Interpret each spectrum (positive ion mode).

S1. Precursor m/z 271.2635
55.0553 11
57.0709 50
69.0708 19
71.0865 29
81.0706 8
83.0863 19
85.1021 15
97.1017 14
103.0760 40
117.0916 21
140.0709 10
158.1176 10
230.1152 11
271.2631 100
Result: Fragments with one fitting formula: 97.1017 C7H13+, 85.1021 C6H13+, 83.0863 C6H11+, 71.0865 C5H11+, 69.0708 C5H9+, 57.0709 C4H9+, 55.0553 C4H7+. Formula: undetermined. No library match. RT = 19.8 min

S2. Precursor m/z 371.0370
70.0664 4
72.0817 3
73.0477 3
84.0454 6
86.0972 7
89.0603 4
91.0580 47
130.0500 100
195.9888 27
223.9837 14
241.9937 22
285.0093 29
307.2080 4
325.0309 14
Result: Fragments with one fitting formula: 86.0972 C5H12N+, 84.0454 C4H6NO+. Formula: undetermined. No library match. RT = 19.8 min

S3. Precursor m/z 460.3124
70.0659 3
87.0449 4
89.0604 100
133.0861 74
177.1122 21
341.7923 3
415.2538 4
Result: Fragments with one fitting formula: 89.0604 C4H9O2+. Formula: undetermined. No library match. RT = 19.9 min

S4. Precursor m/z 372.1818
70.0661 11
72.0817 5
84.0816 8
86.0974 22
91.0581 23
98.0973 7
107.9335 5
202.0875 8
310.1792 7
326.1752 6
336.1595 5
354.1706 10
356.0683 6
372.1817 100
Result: Fragments with one fitting formula: 98.0973 C6H12N+, 86.0974 C5H12N+, 84.0816 C5H10N+, 72.0817 C4H10N+, 70.0661 C4H8N+. Formula: undetermined. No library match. RT = 19.9 min

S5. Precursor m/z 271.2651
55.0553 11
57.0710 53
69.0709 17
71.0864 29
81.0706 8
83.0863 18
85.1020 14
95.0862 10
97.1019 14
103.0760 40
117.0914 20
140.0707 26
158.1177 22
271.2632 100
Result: Fragments with one fitting formula: 97.1019 C7H13+, 85.1020 C6H13+, 83.0863 C6H11+, 71.0864 C5H11+, 69.0709 C5H9+, 57.0710 C4H9+, 55.0553 C4H7+. Formula: undetermined. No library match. RT = 19.9 min

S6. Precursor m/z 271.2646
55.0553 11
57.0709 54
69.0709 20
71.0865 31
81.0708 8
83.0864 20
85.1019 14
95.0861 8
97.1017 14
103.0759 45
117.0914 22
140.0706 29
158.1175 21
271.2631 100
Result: Fragments with one fitting formula: 97.1017 C7H13+, 85.1019 C6H13+, 83.0864 C6H11+, 71.0865 C5H11+, 69.0709 C5H9+, 57.0709 C4H9+, 55.0553 C4H7+. Formula: undetermined. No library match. RT = 19.9 min

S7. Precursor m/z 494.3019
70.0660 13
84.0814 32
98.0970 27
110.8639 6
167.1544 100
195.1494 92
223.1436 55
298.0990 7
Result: Fragments with one fitting formula: 98.0970 C6H12N+, 84.0814 C5H10N+, 70.0660 C4H8N+. Formula: undetermined. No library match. RT = 20.0 min

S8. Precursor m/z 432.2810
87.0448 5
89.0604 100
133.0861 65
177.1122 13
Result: Fragments with one fitting formula: 89.0604 C4H9O2+. Formula: undetermined. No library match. RT = 19.8 min

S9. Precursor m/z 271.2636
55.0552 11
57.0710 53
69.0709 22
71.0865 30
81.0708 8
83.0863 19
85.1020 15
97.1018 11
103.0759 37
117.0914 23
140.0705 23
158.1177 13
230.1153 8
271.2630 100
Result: Fragments with one fitting formula: 97.1018 C7H13+, 85.1020 C6H13+, 83.0863 C6H11+, 71.0865 C5H11+, 69.0709 C5H9+, 57.0710 C4H9+, 55.0552 C4H7+. Formula: undetermined. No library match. RT = 19.9 min

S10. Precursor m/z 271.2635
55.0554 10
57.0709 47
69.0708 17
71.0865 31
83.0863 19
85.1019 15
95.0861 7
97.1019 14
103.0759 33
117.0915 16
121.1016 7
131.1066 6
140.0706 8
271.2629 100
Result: Fragments with one fitting formula: 97.1019 C7H13+, 85.1019 C6H13+, 83.0863 C6H11+, 71.0865 C5H11+, 69.0708 C5H9+, 57.0709 C4H9+, 55.0554 C4H7+. Formula: undetermined. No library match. RT = 19.8 min

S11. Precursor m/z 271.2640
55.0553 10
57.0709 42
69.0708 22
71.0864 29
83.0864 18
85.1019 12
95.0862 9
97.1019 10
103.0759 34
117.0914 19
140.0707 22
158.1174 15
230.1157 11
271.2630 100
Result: Fragments with one fitting formula: 97.1019 C7H13+, 85.1019 C6H13+, 83.0864 C6H11+, 71.0864 C5H11+, 69.0708 C5H9+, 57.0709 C4H9+, 55.0553 C4H7+. Formula: undetermined. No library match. RT = 19.9 min

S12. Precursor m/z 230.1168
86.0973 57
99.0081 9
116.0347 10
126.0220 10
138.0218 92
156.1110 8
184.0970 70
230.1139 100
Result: Fragments with one fitting formula: 86.0973 C5H12N+. Formula: undetermined. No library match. RT = 19.9 min

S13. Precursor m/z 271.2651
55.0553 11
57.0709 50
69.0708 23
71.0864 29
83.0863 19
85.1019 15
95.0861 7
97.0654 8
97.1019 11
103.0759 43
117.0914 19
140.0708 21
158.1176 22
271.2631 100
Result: Fragments with one fitting formula: 97.1019 C7H13+, 85.1019 C6H13+, 83.0863 C6H11+, 71.0864 C5H11+, 69.0708 C5H9+, 57.0709 C4H9+, 55.0553 C4H7+. Formula: undetermined. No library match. RT = 20.0 min

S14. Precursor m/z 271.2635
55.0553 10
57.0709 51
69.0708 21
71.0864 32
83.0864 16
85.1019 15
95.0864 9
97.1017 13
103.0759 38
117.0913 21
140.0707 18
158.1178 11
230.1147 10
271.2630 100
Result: Fragments with one fitting formula: 97.1017 C7H13+, 85.1019 C6H13+, 83.0864 C6H11+, 71.0864 C5H11+, 69.0708 C5H9+, 57.0709 C4H9+, 55.0553 C4H7+. Formula: undetermined. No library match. RT = 19.8 min

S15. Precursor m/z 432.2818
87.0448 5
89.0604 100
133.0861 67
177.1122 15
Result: Fragments with one fitting formula: 89.0604 C4H9O2+. Formula: undetermined. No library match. RT = 19.9 min

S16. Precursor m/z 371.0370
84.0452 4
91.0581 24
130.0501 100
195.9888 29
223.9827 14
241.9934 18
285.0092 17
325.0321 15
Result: Formula: undetermined. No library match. RT = 19.8 min

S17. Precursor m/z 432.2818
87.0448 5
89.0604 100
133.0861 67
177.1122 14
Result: Fragments with one fitting formula: 89.0604 C4H9O2+. Formula: undetermined. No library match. RT = 19.9 min

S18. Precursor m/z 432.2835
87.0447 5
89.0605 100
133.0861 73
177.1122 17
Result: Fragments with one fitting formula: 89.0605 C4H9O2+, 87.0447 C4H7O2+. Formula: undetermined. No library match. RT = 20.0 min

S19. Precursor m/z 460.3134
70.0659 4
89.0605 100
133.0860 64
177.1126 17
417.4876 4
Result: Fragments with one fitting formula: 89.0605 C4H9O2+. Formula: undetermined. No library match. RT = 19.9 min

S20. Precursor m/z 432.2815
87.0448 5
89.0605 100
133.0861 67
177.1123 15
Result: Fragments with one fitting formula: 89.0605 C4H9O2+. Formula: undetermined. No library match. RT = 19.8 min

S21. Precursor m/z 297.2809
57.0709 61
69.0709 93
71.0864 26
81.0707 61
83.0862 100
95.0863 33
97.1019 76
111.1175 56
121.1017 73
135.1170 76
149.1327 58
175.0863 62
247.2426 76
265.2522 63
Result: Fragments with one fitting formula: 111.1175 C8H15+, 97.1019 C7H13+, 95.0863 C7H11+, 83.0862 C6H11+, 81.0707 C6H9+, 71.0864 C5H11+, 69.0709 C5H9+, 57.0709 C4H9+. Formula: undetermined. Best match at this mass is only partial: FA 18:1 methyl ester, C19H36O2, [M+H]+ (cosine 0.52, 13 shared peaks). RT = 19.9 min

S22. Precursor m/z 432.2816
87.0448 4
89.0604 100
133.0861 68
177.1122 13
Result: Fragments with one fitting formula: 89.0604 C4H9O2+. Formula: undetermined. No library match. RT = 19.8 min

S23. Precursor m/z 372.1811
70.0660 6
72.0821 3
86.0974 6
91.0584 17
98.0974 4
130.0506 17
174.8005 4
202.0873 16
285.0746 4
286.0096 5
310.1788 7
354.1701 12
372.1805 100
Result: Fragments with one fitting formula: 98.0974 C6H12N+, 86.0974 C5H12N+, 72.0821 C4H10N+, 70.0660 C4H8N+. Formula: undetermined. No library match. RT = 19.9 min

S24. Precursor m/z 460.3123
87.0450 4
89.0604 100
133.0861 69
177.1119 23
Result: Fragments with one fitting formula: 89.0604 C4H9O2+. Formula: undetermined. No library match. RT = 19.8 min

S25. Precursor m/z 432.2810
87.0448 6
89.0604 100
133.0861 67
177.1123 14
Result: Fragments with one fitting formula: 89.0604 C4H9O2+, 87.0448 C4H7O2+. Formula: undetermined. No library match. RT = 19.9 min

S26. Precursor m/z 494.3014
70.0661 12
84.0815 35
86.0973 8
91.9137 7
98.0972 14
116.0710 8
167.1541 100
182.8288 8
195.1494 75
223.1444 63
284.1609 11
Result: Fragments with one fitting formula: 116.0710 C5H10NO2+, 98.0972 C6H12N+, 86.0973 C5H12N+, 84.0815 C5H10N+, 70.0661 C4H8N+. Formula: undetermined. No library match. RT = 19.9 min

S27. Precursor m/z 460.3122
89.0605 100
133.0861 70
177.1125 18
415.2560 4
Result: Fragments with one fitting formula: 89.0605 C4H9O2+. Formula: undetermined. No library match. RT = 19.8 min

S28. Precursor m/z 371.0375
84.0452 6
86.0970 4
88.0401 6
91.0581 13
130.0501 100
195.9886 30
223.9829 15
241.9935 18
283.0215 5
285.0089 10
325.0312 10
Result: Fragments with one fitting formula: 88.0401 C3H6NO2+, 84.0452 C4H6NO+. Formula: undetermined. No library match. RT = 19.8 min

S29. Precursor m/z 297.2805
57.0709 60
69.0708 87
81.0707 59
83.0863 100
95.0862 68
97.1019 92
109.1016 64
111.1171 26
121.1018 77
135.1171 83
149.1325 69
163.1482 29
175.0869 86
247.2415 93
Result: Fragments with one fitting formula: 111.1171 C8H15+, 109.1016 C8H13+, 97.1019 C7H13+, 95.0862 C7H11+, 83.0863 C6H11+, 81.0707 C6H9+, 69.0708 C5H9+, 57.0709 C4H9+. Formula: undetermined. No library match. RT = 19.9 min

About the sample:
Species: Streptomyces coelicolor
Instrument: Diones UltiMate 3000
Preparation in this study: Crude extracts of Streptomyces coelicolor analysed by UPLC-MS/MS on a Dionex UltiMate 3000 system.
Data set: Streptomyces data August 2019
Keywords: Streptomyces
MassIVE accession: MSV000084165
